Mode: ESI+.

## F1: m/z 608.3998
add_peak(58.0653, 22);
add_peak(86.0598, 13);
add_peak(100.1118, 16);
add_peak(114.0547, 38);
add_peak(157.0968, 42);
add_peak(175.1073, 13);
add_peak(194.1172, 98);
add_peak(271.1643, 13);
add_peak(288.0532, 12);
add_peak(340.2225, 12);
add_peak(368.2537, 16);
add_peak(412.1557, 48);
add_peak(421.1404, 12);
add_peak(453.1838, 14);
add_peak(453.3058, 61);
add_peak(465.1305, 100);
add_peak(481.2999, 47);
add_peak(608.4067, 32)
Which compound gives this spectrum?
Ion C31H54N5O7+, likely [M+H]+ of C31H53N5O7; structure open. Likely class: Peptidomimetics. Retention 588 s.
Candidates for C31H53N5O7 [M+H]+, with the chance of each: 0.10 CCC(C)C1NC(=O)C2CCCN2C(=O)C(C(C)CC)OC(=O)CCNC(=O)C(C)N(C)C(=O)C(C(C)CC)N(C)C1=O; 0.05 CCC(C)C1N=C(O)C2CCCN2C(=O)C(CC(C)C)OC(=O)CCN=C(O)C(C)N(C)C(=O)C(C(C)CC)N(C)C1=O; 0.85 none of these

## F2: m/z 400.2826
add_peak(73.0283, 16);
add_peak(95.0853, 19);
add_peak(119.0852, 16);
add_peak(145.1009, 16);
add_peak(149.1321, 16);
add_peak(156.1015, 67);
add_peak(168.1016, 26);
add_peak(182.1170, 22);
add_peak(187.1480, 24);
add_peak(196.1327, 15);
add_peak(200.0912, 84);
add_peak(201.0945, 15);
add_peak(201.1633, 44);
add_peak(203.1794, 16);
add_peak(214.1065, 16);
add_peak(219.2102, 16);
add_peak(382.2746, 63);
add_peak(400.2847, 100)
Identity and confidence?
Fragments: 382.2746 C25H36NO2+, 201.1633 C15H21+, 156.1015 C8H14NO2+. Ion C25H38NO3+, likely [M+H]+ of C25H37NO3; structure open. Retention 588 s.
Candidates for C25H37NO3 [M+H]+, with the chance of each: 0.30 CC=C(C)C1C(C)=CC2CCCC(C)C2C1C(=O)C1=C(O)C(C(C)C)N(C)C1=O; 0.04 CC=C(C)C1C(C)=CC2CCCC(C)C2C1C(O)=C1C(=O)NC(C(C)CC)C1=O (in silico); 0.66 none of these

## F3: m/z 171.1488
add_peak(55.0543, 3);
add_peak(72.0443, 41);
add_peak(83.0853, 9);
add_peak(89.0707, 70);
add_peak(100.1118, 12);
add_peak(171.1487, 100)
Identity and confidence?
Fragment formulas: 100.1118 C6H14N+, 89.0707 C3H9N2O+, 83.0853 C6H11+, 72.0443 C3H6NO+. Ion C9H19N2O+, likely [M+H]+ of C9H18N2O; structure open. Retention 583 s.
Candidates for C9H18N2O [M+H]+, with the chance of each: 0.28 3-Cyclohexyl-1,1-dimethylurea, CN(C)C(=O)NC1CCCCC1; 0.72 none of these

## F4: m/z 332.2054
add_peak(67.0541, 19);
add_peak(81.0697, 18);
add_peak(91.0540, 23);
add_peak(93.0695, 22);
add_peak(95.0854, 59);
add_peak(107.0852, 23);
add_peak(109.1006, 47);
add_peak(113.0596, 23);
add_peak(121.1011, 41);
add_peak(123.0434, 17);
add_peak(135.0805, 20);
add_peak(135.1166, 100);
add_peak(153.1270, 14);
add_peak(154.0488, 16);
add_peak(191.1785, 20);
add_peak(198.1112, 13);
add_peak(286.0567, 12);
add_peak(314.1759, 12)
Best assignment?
Peaks explained: 135.1166 C10H15+, 121.1011 C9H13+, 109.1006 C8H13+, 107.0852 C8H11+, 95.0854 C7H11+, 91.0540 C7H7+. Best ion formula, uncertain: C16H30NO6+. Retention 587 s.

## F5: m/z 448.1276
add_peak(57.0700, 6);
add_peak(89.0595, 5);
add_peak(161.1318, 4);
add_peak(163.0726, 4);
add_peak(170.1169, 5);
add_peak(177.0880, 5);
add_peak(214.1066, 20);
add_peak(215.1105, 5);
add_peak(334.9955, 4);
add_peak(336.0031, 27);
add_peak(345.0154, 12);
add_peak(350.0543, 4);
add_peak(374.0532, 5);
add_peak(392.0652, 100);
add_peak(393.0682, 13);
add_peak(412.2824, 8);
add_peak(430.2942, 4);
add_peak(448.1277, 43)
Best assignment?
Neutral losses: C4H8 to 392.0652. Tentative formulas, best first: C18H28NO8P2+, score 0.53. Under C18H28NO8P2+: assigned ions: 392.0652 C14H20NO8P2+, 336.0031 C10H12NO8P2+, 214.1066 C10H16NO4+. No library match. Retention 578 s.

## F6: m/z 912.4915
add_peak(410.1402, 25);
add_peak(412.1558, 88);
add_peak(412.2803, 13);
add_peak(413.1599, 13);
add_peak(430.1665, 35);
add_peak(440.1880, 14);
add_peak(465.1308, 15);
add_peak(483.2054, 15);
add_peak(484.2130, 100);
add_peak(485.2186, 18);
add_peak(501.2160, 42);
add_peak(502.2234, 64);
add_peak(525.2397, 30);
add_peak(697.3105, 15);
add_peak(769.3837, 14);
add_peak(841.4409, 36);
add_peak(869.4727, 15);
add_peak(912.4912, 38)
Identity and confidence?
No formula scored well. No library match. Retention 580 s.

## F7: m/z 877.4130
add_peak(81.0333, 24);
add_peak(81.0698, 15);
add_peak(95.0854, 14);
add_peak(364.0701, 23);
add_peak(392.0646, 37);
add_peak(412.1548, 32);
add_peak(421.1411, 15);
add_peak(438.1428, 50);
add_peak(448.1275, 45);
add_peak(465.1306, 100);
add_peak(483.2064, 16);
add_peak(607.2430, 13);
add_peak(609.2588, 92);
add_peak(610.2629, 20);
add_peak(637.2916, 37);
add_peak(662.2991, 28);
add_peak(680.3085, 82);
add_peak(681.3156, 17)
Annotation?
Best ion formula, uncertain: C52H61O12+. This ion alone may not settle the call. Retention 582 s.

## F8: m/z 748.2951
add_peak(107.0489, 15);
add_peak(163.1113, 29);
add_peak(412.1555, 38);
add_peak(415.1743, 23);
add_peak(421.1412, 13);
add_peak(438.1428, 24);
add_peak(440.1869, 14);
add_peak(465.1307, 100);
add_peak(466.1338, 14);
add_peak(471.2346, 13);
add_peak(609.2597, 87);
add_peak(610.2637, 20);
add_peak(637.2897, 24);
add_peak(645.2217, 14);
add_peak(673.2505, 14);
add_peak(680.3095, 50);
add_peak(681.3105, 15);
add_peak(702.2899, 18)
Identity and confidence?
Neutral losses: CH2O2 to 702.2899. Low-mass fragments fit 163.1113 C11H15O+, 107.0489 C7H7O+. No formula scored well. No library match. Retention 580 s.

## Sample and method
Acquired on: Q Exactive
Preparation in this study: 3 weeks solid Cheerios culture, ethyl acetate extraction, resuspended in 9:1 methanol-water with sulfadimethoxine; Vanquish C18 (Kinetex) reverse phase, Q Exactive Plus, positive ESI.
Sample metadata: extract: ethyl acetate; run type: standard; material: altertoxin II; method: C18 reverse phase, positive ESI, Q Exactive
Dataset: Chemical and Genetic Fungal Diversity
